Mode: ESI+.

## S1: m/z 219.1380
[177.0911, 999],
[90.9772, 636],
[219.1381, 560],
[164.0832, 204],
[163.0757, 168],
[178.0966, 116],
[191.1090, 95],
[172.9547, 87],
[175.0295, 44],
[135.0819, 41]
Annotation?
Likely formula C14H18O2 ([M+H]+, ion C14H19O2+). Confidence 0.72. RT = 163 s.
Structure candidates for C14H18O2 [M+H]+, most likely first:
2,2,7,7-tetramethyl-3,6-dihydrofuro[3,2-g][1]benzofuran, CC1(C)Cc2ccc3c(c2O1)OC(C)(C)C3 0.37
2,2-dimethyl-7-(2-methylprop-2-enoxy)-3H-1-benzofuran, C=C(C)COc1cccc2c1OC(C)(C)C2 0.16
3,8-dimethyl-2,3,4,7,8,9-hexahydropyrano[2,3-g]chromene, CC1COc2cc3c(cc2C1)OCC(C)C3 0.06
something else 0.41
Peak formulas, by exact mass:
219.1381 C14H19O2+ (precursor)
177.0911 C11H13O2+
164.0832 C10H12O2+•
163.0757 C10H11O2+

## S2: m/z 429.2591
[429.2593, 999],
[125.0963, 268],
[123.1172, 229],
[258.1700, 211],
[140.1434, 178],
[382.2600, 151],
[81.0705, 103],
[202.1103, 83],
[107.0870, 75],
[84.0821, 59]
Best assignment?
By mass alone: 140.1434 C9H18N+, 125.0963 C8H13O+, 123.1172 C9H15+, 81.0705 C6H9+. Formula candidates: C21H37N2O7+ (score 0.25, explains 59%). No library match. RT = 184 s

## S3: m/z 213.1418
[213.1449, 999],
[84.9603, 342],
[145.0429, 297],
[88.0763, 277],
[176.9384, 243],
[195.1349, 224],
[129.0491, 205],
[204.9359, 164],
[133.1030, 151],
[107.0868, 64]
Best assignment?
No formula scored well. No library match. RT = 185 s

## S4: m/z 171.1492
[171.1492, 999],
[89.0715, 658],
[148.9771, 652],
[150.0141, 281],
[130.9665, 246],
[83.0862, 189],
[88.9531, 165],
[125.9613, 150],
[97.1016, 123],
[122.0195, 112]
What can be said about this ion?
Best ion formula, uncertain: C9H19N2O+. RT = 186 s

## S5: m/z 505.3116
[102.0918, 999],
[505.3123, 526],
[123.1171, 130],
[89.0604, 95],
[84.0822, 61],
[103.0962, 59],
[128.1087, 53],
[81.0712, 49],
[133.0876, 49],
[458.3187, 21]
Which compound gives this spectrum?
By mass alone: 123.1171 C9H15+, 102.0918 C5H12NO+, 89.0604 C4H9O2+. Formula candidates: C24H45N2O9+ (score 0.32, explains 48%). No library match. RT = 158 s

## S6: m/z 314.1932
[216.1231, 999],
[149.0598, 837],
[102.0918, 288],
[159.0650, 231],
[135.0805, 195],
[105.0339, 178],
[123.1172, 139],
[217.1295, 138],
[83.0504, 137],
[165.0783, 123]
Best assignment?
By mass alone: 123.1172 C9H15+, 102.0918 C5H12NO+. No formula scored well. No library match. RT = 160 s

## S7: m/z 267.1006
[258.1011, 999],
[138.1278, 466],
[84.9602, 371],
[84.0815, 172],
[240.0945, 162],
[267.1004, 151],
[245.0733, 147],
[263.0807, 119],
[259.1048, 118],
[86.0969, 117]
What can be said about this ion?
By mass alone: 138.1278 C9H16N+, 86.0969 C5H12N+, 84.0815 C5H10N+. Commonly read as 84.0815 (lysine or pipecolate immonium), though other structures fit. No formula scored well. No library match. RT = 177 s

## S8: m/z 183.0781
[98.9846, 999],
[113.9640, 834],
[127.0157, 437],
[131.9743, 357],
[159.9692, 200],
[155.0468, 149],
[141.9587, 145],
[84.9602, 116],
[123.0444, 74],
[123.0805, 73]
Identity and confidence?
Ion formula C6H16O4P+; adduct and structure open. A better scan would help confirm this. Some main peaks are unassigned, so the spectrum may be mixed. RT = 168 s

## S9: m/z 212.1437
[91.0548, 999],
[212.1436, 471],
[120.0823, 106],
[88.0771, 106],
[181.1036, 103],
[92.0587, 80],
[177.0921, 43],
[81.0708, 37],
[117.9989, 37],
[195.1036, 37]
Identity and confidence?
Ion formula C15H18N+; adduct and structure open. A better scan would help confirm this. Confidence 0.93. RT = 157 s.
Peak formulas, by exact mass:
212.1436 C15H18N+ (precursor)
91.0548 C7H7+

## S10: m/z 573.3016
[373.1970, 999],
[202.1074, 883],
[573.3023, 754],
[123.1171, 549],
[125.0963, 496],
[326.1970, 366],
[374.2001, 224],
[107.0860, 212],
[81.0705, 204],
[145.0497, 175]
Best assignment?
By mass alone: 125.0963 C8H13O+, 123.1171 C9H15+, 107.0860 C8H11+, 81.0705 C6H9+. No formula scored well. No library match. RT = 191 s

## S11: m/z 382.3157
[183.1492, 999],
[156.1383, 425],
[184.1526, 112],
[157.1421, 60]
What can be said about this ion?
Best ion formula, uncertain: C20H40N5O2+. Another ion of the same compound would help confirm this. Confidence 0.68. RT = 176 s.
Peak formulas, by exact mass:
183.1492 C10H19N2O+
156.1383 C9H18NO+

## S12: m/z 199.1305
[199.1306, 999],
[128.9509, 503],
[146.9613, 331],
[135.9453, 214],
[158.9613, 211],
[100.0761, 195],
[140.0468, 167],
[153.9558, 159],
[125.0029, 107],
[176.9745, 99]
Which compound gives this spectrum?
No formula scored well. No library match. RT = 171 s

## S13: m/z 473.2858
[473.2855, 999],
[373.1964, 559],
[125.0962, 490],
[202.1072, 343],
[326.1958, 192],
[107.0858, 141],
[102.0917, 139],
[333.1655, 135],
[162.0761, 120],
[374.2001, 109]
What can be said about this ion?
By mass alone: 125.0962 C8H13O+, 107.0858 C8H11+, 102.0917 C5H12NO+. Formula candidates: C23H41N2O8+ (score 0.40, explains 63%). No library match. RT = 169 s

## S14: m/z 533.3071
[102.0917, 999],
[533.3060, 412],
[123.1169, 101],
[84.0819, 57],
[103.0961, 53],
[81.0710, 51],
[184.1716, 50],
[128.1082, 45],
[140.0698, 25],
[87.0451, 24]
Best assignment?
By mass alone: 123.1169 C9H15+, 102.0917 C5H12NO+. No formula scored well. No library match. RT = 169 s

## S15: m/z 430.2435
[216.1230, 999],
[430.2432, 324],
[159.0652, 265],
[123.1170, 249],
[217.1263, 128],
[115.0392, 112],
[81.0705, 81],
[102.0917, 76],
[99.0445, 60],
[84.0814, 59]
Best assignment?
[M+H]+ of C21H35NO8, probably COC(=O)CCC(=O)OCCN1C(C)(C)CC(OC(=O)CCC(=O)OC)CC1(C)C. Likely class: Carboxylic acids and derivatives. Confidence 0.78. RT = 159 s.
Structure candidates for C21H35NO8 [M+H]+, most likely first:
COC(=O)CCC(=O)OCCN1C(C)(C)CC(OC(=O)CCC(=O)OC)CC1(C)C 0.78
something else 0.22
Peak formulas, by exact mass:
430.2432 C21H36NO8+ (precursor)
216.1230 C10H18NO4+
159.0652 C7H11O4+ (*CCOC(=O)CCC(=O)OC)
123.1170 C9H15+
115.0392 C5H7O3+ (*C(=O)CCC(=O)OC)
102.0917 C5H12NO+
99.0445 C5H7O2+
84.0814 C5H10N+ tetrahydropyridinium (piperidine type)
81.0705 C6H9+

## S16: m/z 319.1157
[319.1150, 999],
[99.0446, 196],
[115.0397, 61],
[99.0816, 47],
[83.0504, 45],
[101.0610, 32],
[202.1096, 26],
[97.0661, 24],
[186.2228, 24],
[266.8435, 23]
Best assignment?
By mass alone: 115.0397 C5H7O3+, 99.0446 C5H7O2+. Formula candidates: C10H24O9P+ (score 0.15, explains 40%). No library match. RT = 191 s

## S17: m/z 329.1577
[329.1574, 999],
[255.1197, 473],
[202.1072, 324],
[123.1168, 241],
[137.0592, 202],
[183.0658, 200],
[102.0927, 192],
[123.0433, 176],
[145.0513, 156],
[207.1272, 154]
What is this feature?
By mass alone: 145.0513 C7H5N4+, 123.1168 C9H15+. No formula scored well. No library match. RT = 163 s

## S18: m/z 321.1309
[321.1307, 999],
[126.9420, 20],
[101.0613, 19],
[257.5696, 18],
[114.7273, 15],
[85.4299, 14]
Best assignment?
Ion formula C15H22NaO6+; adduct and structure open. Another ion of the same compound would help confirm this. RT = 163 s

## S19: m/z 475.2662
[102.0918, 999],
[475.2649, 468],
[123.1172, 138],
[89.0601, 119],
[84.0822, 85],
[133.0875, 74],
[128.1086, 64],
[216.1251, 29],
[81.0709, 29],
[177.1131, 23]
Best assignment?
By mass alone: 123.1172 C9H15+, 102.0918 C5H12NO+, 89.0601 C4H9O2+. No formula scored well. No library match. RT = 165 s

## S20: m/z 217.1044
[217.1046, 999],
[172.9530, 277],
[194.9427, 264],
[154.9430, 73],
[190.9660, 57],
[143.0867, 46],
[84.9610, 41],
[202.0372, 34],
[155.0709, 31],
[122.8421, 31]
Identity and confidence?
No formula scored well. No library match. RT = 185 s

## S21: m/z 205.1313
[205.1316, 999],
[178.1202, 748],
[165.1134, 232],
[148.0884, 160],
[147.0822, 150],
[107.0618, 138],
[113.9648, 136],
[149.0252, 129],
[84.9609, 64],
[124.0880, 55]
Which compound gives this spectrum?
Ion formula C10H18N2NaO+; adduct and structure open. A better scan would help confirm this. Confidence 0.93. RT = 185 s.
Peak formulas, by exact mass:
205.1316 C10H18N2NaO+ (precursor)
178.1202 C9H17NNaO+

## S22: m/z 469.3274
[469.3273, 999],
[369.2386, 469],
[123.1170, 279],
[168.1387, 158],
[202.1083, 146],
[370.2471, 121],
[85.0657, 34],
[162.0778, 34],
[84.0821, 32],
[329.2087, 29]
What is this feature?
By mass alone: 168.1387 C10H18NO+, 162.0778 C7H8N5+, 123.1170 C9H15+. Formula candidates: C25H45N2O6+ (score 0.34, explains 55%). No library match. RT = 168 s

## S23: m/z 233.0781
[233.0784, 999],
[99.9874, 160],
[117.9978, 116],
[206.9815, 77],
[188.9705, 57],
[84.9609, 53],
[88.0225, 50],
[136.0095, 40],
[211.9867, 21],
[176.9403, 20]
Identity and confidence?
Ion formula C11H14NaO4+; adduct and structure open. Another ion of the same compound would help confirm this. RT = 177 s

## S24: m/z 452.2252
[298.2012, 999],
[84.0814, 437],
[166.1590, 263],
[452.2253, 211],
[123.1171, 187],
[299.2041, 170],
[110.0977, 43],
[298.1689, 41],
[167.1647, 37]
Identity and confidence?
[M+Na]+ of C21H35NO8; best candidate, uncertain: COC(=O)CCC(=O)OCCN1C(C)(C)CC(OC(=O)CCC(=O)OC)CC1(C)C. Confidence 0.52. RT = 158 s.
Structure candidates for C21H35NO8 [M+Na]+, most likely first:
COC(=O)CCC(=O)OCCN1C(C)(C)CC(OC(=O)CCC(=O)OC)CC1(C)C 0.52
something else 0.48
Peak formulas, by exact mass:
452.2253 C21H35NNaO8+ (precursor)
298.2012 C16H28NO4+
166.1590 C11H20N+
123.1171 C9H15+
110.0977 C7H12N+
84.0814 C5H10N+

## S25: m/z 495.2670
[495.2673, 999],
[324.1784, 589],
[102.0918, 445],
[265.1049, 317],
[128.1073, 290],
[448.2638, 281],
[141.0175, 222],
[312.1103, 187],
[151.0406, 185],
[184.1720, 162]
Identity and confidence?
By mass alone: 128.1073 C7H14NO+, 102.0918 C5H12NO+. No formula scored well. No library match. RT = 179 s

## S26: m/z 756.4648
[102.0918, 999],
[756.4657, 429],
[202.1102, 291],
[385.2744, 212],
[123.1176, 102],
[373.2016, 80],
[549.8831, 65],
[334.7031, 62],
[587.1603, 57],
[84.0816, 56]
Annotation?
By mass alone: 123.1176 C9H15+, 102.0918 C5H12NO+, 84.0816 C5H10N+. No formula scored well. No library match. RT = 181 s

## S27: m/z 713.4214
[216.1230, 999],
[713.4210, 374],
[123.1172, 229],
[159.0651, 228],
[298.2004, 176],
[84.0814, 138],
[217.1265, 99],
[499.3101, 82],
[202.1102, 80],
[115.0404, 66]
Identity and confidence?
Best ion formula, uncertain: C36H61N2O12+. Confidence 0.67. RT = 162 s.
Peak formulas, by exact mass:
713.4210 C36H61N2O12+ (precursor)
216.1230 C10H18NO4+
159.0651 C7H11O4+
123.1172 C9H15+
84.0814 C5H10N+

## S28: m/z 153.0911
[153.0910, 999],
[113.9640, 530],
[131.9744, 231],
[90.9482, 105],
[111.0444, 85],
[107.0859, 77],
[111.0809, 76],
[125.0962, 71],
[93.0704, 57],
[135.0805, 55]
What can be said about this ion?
Best ion formula, uncertain: C9H13O2+. RT = 170 s

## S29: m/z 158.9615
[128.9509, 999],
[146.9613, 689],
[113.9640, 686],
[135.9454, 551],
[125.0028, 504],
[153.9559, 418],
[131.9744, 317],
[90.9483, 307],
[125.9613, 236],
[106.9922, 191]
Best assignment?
Likely inorganic or metal-containing ion. Confidence 0.80. RT = 167 s

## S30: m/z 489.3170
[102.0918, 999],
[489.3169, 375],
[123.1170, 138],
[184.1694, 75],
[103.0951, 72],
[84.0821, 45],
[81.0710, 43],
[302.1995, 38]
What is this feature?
By mass alone: 123.1170 C9H15+, 102.0918 C5H12NO+. Formula candidates: C24H45N2O8+ (score 0.24, explains 54%). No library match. RT = 183 s

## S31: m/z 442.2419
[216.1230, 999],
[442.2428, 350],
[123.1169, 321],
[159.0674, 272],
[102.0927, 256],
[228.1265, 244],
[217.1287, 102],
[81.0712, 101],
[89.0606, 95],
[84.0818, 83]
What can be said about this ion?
By mass alone: 123.1169 C9H15+, 89.0606 C4H9O2+. No formula scored well. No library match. RT = 186 s

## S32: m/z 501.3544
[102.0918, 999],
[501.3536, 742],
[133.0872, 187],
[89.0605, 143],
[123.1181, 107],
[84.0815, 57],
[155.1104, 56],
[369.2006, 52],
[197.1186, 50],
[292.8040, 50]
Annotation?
By mass alone: 102.0918 C5H12NO+, 89.0605 C4H9O2+, 84.0815 C5H10N+. No formula scored well. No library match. RT = 166 s

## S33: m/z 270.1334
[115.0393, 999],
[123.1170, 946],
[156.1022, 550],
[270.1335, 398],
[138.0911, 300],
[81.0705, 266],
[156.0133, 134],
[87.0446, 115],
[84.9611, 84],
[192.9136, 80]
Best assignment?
Best ion formula, uncertain: C13H20NO5+. Confidence 0.59. RT = 162 s.
Peak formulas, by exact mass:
270.1335 C13H20NO5+ (precursor)
156.1022 C8H14NO2+
138.0911 C8H12NO+
123.1170 C9H15+
115.0393 C5H7O3+
87.0446 C4H7O2+
81.0705 C6H9+

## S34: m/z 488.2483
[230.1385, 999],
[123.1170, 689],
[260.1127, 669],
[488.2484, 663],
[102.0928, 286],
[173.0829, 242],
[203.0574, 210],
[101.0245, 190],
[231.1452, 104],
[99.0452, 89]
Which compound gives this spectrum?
By mass alone: 173.0829 C9H9N4+, 123.1170 C9H15+. No formula scored well. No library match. RT = 161 s

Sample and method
Source given for the study: environmental samples
Instrument: Q Exactive
Preparation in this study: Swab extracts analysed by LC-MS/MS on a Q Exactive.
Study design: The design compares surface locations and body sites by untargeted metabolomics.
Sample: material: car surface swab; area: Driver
Study: MS Human habitat Group 3
MassIVE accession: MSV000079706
